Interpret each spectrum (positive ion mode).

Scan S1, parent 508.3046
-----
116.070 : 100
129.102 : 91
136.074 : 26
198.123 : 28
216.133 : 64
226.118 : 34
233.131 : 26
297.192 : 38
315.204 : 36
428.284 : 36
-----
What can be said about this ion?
By mass alone: 129.102 C6H13N2O+, 116.070 C5H10NO2+. Eluted at 3.8 min.

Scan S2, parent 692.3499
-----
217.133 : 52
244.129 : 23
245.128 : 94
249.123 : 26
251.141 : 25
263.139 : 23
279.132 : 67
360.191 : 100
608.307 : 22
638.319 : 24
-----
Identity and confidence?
Losses from the precursor: 3 H2O to 638.319. Eluted at 3.8 min.

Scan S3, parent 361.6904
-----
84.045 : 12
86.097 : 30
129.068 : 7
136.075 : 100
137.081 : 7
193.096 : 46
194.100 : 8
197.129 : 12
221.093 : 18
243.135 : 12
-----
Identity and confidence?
By mass alone: 86.097 C5H12N+, 84.045 C4H6NO+. Eluted at 3.9 min.

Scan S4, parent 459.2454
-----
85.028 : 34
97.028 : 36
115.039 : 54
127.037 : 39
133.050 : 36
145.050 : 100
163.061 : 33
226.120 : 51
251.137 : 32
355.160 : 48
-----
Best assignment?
By mass alone: 145.050 C6H9O4+, 115.039 C5H7O3+, 97.028 C5H5O2+, 85.028 C4H5O2+. Eluted at 4.0 min.

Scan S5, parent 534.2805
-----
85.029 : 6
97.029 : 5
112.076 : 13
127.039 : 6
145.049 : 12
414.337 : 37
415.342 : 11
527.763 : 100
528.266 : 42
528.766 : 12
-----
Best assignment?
By mass alone: 127.039 C6H7O3+, 112.076 C6H10NO+, 97.029 C5H5O2+. Eluted at 4.0 min.

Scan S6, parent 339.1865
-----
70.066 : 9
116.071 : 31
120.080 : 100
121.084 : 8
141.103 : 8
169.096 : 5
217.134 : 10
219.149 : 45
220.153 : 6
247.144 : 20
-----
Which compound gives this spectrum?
By mass alone: 141.103 C7H13N2O+, 120.080 C8H10N+, 116.071 C5H10NO2+. Eluted at 4.4 min.

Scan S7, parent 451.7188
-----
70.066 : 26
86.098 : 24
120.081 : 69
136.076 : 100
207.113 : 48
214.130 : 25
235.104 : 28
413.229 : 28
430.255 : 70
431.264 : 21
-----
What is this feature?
By mass alone: 120.081 C8H10N+, 70.066 C4H8N+. Eluted at 4.4 min.

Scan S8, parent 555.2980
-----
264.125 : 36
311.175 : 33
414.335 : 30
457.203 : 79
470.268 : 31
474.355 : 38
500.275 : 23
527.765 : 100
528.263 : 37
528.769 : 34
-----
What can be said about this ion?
No annotation. Eluted at 4.5 min.

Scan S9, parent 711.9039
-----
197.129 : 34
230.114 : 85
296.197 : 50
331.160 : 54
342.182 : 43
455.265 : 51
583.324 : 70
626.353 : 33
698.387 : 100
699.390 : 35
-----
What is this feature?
Unassigned. Eluted at 4.7 min.

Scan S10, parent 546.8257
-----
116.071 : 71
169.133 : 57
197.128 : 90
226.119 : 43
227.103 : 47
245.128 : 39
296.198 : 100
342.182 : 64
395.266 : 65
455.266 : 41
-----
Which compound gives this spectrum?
By mass alone: 169.133 C9H17N2O+, 116.071 C5H10NO2+. Eluted at 4.8 min.

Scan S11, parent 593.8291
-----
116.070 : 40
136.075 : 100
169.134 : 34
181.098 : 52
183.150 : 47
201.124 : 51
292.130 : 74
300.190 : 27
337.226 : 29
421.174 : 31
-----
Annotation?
By mass alone: 169.134 C9H17N2O+, 116.070 C5H10NO2+. Eluted at 4.8 min.

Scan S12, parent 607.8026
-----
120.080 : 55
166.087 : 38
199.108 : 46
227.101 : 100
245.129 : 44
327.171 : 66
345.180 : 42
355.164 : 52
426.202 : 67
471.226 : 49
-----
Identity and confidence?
By mass alone: 166.087 C9H12NO2+, 120.080 C8H10N+. Eluted at 4.9 min.

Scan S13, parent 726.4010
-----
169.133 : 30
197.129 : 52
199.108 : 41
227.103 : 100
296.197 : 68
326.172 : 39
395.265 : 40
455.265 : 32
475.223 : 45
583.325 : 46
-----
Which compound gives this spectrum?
By mass alone: 169.133 C9H17N2O+. Eluted at 5.0 min.

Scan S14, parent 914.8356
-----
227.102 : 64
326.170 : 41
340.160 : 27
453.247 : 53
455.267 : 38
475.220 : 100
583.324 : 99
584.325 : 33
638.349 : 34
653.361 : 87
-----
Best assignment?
Unknown. Eluted at 5.2 min.

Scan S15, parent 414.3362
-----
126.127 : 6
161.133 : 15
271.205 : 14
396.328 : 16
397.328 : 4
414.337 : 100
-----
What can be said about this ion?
Best ion formula, uncertain: C27H44NO2+. Possibly formed in the source. Eluted at 5.7 min.
Peak assignments: 126.127: C8H16N+ | 161.133: C12H17+ | 271.205: C19H27O+ | 414.337: C27H44NO2+ (precursor)

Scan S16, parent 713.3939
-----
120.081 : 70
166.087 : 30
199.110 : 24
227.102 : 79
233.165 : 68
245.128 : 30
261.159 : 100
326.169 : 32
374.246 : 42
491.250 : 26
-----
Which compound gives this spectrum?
By mass alone: 166.087 C9H12NO2+, 120.081 C8H10N+. Eluted at 5.8 min.

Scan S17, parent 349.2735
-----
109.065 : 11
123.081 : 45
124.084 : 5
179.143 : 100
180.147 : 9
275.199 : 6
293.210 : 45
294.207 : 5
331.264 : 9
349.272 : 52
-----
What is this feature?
Ion C22H37O3+, likely [M+H]+ of C22H36O3; structure open. This scan alone may not settle the call. Eluted at 6.2 min.
Peak assignments: 109.065: C7H9O+ | 123.081: C8H11O+ | 179.143: C12H19O+ | 293.210: C18H29O3+ (loss of C4H8) | 331.264: C22H35O2+ (loss of H2O) | 349.272: C22H37O3+ (precursor)
Candidates for C22H36O3 [M+H]+, with the chance of each: CCCC=Cc1oc(CCCCCCCCCCC(=O)O)c(C)c1C: 37% | not listed: 63%

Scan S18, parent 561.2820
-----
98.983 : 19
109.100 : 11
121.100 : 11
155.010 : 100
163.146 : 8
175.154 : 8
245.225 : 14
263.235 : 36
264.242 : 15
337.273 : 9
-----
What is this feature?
Best ion formula, uncertain: C32H42NaO7+. Eluted at 6.7 min.
Peak assignments: 109.100: C8H13+ | 245.225: C18H29+ | 263.235: C16H32NaO+ | 337.273: C21H37O3+

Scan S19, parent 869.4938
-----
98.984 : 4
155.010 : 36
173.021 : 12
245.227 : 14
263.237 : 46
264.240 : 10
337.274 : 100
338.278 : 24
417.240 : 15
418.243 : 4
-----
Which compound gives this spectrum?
Tentatively the lipid LPA 18:2 (C21H39O7P, [2M+H]+). This ion alone may not settle the call. Eluted at 7.1 min.
Peak assignments: 155.010: C3H8O5P+ | 173.021: C3H10O6P+ | 245.227: C18H29+ | 263.237: C18H31O+ | 337.274: C21H37O3+ | 417.240: C21H38O6P+

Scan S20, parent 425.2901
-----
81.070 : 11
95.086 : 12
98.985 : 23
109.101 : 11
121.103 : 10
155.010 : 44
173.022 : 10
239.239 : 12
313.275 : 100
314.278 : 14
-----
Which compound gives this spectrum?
Best ion formula, uncertain: C24H41O6+. This ion alone may not settle the call. Eluted at 7.4 min.
Peak assignments: 81.070: C6H9+ | 95.086: C7H11+ | 109.101: C8H13+ | 313.275: C19H37O3+

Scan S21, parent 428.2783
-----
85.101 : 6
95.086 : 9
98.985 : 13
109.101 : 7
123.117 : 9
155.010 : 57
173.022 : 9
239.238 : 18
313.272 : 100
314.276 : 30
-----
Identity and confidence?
The ion is C19H43NO7P+. This ion alone may not settle the call. Eluted at 7.4 min.

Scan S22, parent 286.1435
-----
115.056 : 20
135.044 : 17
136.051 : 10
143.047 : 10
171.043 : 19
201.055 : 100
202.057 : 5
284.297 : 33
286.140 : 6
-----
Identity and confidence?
The ion is C17H20NO3+. This scan alone may not settle the call. Eluted at 8.8 min.
Peak assignments: 135.044: C8H7O2+ | 171.043: C11H7O2+ | 201.055: C12H9O3+ (loss of C5H11N)

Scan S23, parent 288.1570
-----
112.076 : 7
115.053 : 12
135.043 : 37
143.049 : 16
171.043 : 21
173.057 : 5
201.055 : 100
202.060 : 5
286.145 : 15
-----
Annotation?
Best ion formula, uncertain: C17H22NO3+. Eluted at 9.7 min.
Peak assignments: 112.076: C6H10NO+ | 115.053: C9H7+ | 143.049: C10H7O+ | 171.043: C11H7O2+ | 201.055: C12H9O3+ (loss of C5H13N)

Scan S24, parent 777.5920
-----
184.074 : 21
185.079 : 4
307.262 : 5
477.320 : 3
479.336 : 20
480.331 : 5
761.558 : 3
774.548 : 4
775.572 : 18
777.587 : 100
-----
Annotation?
Best ion formula, uncertain: C45H82N2O6P+. Eluted at 10.4 min.

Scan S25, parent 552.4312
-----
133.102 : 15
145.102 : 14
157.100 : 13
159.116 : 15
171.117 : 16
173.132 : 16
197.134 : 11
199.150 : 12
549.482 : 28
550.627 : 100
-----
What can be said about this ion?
By mass alone: 173.132 C13H17+, 171.117 C13H15+, 159.116 C12H15+. Eluted at 10.7 min.

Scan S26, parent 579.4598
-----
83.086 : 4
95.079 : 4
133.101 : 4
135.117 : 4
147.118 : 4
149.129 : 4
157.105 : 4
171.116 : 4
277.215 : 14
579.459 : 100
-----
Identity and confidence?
By mass alone: 149.129 C6H17N2O2+, 135.117 C10H15+, 133.101 C10H13+, 83.086 C6H11+. Eluted at 11.0 min.

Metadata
Source given for the study: food metagenome
MS platform: maXis
Preparation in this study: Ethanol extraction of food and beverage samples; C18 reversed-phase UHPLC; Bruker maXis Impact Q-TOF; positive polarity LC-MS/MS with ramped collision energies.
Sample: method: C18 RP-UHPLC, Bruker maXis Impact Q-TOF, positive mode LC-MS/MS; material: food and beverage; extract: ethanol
Dataset: Global Foodomics dataset 3500
